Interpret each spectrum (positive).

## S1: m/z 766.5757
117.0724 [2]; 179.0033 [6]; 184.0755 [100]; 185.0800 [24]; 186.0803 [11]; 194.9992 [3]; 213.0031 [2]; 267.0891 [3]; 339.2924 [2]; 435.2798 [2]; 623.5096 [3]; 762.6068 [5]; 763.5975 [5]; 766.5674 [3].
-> Ion formula probably C44H81NO7P+. This scan alone may not settle the call. (p = 0.81). Retention 605 s.

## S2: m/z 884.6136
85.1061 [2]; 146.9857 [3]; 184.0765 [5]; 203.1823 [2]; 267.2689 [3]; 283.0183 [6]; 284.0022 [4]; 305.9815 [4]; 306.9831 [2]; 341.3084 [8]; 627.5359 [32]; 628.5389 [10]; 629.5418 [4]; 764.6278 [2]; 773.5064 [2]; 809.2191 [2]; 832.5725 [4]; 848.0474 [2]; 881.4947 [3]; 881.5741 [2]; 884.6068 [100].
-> A weak lead: Hex2Cer 34:1;O2, C46H87NO13, [M+Na]+. This ion alone may not settle the call. (p = 0.68). Retention 569 s.
Assigned peaks: 267.2689 C18H35O+; 627.5359 C39H72NaO4+; 884.6068 C46H87NNaO13+ (precursor)

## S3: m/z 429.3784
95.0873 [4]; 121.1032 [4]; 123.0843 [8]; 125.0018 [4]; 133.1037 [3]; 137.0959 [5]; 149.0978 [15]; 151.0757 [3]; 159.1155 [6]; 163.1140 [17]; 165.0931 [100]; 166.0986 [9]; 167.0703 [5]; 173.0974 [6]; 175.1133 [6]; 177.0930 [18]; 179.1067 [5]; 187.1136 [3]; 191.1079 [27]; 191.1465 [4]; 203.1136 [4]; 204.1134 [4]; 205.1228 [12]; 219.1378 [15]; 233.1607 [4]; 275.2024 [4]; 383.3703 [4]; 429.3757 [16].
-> The ion is C29H49O2+. Much of the strong signal is not assigned to this ion. Retention 599 s.

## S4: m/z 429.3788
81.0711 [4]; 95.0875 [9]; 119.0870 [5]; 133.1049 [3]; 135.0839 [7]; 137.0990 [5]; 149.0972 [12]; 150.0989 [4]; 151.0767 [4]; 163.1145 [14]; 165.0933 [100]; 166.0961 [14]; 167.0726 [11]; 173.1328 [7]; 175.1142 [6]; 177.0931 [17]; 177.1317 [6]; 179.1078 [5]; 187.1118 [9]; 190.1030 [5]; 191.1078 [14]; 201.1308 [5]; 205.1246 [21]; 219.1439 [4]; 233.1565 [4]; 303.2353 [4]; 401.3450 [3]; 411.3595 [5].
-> Ion formula probably C29H49O2+. Much of the strong signal is not assigned to this ion. Retention 601 s.

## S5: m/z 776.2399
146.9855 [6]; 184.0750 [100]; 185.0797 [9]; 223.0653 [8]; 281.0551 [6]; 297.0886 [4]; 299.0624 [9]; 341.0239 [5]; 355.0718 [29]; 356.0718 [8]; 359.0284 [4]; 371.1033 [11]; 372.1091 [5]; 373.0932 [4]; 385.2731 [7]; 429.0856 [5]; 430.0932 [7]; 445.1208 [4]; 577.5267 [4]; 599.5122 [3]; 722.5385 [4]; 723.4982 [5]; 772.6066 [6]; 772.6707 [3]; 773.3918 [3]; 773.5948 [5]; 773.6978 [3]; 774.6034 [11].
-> Likely siloxane background ion. This scan alone may not settle the call. (p = 0.93). Retention 601 s.

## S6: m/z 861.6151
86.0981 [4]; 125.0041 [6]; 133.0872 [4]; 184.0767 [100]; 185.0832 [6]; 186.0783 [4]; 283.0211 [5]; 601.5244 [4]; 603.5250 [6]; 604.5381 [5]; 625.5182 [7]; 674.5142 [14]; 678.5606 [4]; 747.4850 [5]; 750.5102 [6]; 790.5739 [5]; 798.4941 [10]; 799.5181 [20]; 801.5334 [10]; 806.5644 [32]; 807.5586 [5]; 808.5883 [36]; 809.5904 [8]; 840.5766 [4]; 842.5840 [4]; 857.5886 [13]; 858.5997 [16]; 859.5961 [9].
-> Ion formula probably C46H87NO11P+. The selected precursor is its M+1 isotope peak. (p = 0.59). Retention 526 s.

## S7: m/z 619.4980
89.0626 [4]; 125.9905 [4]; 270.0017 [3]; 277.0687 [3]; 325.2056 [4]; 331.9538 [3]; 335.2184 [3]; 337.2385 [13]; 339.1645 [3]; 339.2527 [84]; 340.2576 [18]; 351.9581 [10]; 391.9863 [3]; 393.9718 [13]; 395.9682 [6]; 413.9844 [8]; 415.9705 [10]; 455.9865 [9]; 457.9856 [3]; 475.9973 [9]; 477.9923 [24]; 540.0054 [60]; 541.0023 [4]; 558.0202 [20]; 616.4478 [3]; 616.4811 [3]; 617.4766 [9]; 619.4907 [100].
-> Ion formula probably C36H68NaO6+. The call may need more than this one scan. Retention 561 s.

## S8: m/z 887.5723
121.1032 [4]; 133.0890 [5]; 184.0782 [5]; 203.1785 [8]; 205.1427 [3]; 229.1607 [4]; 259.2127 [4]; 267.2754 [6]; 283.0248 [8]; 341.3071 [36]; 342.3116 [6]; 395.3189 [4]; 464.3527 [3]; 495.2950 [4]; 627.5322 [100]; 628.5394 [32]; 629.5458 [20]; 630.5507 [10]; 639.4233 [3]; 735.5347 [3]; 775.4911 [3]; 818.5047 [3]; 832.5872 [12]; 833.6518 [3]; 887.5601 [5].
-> Ion formula probably C47H84O13P+. This scan alone may not settle the call. (p = 0.51). Retention 555 s.
Assigned peaks: 203.1785 C15H23+; 341.3071 C21H41O3+; 887.5601 C47H84O13P+ (precursor)

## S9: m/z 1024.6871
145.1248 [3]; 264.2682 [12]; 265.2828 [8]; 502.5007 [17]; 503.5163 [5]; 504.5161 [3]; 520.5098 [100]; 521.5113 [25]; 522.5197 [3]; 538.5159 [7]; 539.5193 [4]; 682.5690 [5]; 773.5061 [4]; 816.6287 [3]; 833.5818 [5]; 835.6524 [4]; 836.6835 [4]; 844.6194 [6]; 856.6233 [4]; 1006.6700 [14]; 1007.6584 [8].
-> The ion is C52H98NO18+. Much of the strong signal is not assigned to this ion. Retention 554 s.

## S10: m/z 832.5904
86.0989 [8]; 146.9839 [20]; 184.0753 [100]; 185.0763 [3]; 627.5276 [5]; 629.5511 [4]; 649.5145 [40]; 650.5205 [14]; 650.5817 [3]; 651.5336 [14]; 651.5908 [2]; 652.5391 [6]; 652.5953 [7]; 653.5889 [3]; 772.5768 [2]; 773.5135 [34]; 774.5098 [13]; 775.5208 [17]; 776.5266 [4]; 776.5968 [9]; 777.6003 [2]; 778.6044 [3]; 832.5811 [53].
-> Ion formula probably C46H84NNaO8P+. Likely class: Glycerophospholipids. (p = 0.61). Retention 563 s.
Assigned peaks: 146.9839 C4H4O4P+; 773.5135 C43H75NaO8P+ (C3H9N lost); 774.5098 C42H74NNaO8P+ (C4H10 lost); 775.5208 C43H77NaO8P+ (C3H7N lost); 832.5811 C46H84NNaO8P+ (precursor)

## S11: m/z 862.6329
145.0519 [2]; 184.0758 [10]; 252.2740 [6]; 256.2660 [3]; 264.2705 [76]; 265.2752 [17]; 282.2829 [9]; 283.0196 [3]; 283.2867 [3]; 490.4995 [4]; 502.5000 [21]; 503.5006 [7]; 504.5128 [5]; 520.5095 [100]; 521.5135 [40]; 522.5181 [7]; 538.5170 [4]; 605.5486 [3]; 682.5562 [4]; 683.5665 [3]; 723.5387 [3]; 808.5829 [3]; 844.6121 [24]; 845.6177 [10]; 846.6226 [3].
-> A weak lead: Hex2Cer 34:1;O2, C46H87NO13, [M+H]+. (p = 0.62). Retention 569 s.
Assigned peaks: 264.2705 C18H34N+; 502.5000 C34H64NO+; 504.5128 C34H66NO+; 520.5095 C34H66NO2+; 844.6121 C46H86NO12+ (H2O lost)

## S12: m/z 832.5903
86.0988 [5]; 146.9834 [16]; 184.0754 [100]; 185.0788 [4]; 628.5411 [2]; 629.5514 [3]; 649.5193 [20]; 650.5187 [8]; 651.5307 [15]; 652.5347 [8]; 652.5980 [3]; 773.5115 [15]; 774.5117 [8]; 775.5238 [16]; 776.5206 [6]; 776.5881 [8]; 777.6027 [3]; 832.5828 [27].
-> Ion formula probably C46H84NNaO8P+. Likely class: Glycerophospholipids. (p = 0.61). Retention 595 s.
Assigned peaks: 773.5115 C43H75NaO8P+ (C3H9N lost); 774.5117 C42H74NNaO8P+ (C4H10 lost); 775.5238 C43H77NaO8P+ (C3H7N lost); 776.5206 C42H76NNaO8P+ (C4H8 lost); 832.5828 C46H84NNaO8P+ (precursor)

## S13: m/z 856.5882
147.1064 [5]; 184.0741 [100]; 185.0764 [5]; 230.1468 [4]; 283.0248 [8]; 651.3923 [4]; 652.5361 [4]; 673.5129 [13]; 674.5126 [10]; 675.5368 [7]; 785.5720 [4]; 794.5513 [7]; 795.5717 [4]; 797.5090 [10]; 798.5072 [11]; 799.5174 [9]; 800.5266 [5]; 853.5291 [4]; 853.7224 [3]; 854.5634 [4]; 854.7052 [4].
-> Likely formula C50H84NO9P ([M+H-H2O]+, ion C50H83NO8P+). (p = 0.73). Retention 546 s.
Assigned peaks: 797.5090 C47H74O8P+ (C3H9N lost); 798.5072 C46H73NO8P+ (C4H10 lost); 800.5266 C46H75NO8P+ (C4H8 lost)

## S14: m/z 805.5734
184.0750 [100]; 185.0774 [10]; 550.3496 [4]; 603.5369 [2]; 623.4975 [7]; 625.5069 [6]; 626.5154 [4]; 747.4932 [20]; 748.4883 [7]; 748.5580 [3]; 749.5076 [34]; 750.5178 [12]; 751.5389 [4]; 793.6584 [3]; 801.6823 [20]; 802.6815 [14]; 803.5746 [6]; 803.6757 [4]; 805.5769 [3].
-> The ion is C42H82N2O10P+. (p = 0.94). Retention 476 s.
Assigned peaks: 625.5069 C36H70N2O4P+ (C6H12O6 lost); 747.4932 C38H72N2O10P+ (C4H10 lost); 749.5076 C38H74N2O10P+ (C4H8 lost); 751.5389 C42H76N2O7P+ (3 H2O lost); 805.5769 C42H82N2O10P+ (precursor)

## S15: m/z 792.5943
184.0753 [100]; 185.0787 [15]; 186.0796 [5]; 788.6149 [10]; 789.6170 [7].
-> Likely formula C46H82NO7P ([M+H]+, ion C46H83NO7P+). (p = 0.89). Retention 493 s.

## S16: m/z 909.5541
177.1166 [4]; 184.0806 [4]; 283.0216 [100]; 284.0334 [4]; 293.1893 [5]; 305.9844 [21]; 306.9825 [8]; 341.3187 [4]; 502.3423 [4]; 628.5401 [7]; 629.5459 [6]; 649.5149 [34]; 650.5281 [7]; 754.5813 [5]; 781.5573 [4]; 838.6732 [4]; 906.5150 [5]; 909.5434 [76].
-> A weak lead: PI 38:4, C47H83O13P, [M+Na]+. This scan alone may not settle the call. (p = 0.56). Retention 530 s.

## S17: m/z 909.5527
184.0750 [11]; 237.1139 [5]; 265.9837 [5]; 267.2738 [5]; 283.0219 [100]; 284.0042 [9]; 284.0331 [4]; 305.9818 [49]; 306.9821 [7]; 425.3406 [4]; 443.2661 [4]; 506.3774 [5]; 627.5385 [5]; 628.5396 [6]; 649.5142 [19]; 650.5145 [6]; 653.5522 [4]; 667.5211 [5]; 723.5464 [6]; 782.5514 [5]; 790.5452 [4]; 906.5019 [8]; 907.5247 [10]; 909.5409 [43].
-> A weak lead: PI 38:4, C47H83O13P, [M+Na]+. (p = 0.55). Retention 566 s.
Assigned peaks: 237.1139 C13H17O4+; 909.5409 C47H83NaO13P+ (precursor)

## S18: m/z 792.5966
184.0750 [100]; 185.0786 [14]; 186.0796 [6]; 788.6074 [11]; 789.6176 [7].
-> Likely formula C46H82NO7P ([M+H]+, ion C46H83NO7P+). Likely class: Glycerophospholipids. (p = 0.89). Retention 478 s.

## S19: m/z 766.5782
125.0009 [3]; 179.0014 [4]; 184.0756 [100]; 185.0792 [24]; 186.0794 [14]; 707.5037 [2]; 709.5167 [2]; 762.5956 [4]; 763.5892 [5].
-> Ion formula probably C44H81NO7P+. This scan alone may not settle the call. (p = 0.55). Retention 590 s.

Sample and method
Sample origin: Homo sapiens
Instrument: maXis
Sample: clinical group: inflammatory bowel disease; material: blood serum
Study: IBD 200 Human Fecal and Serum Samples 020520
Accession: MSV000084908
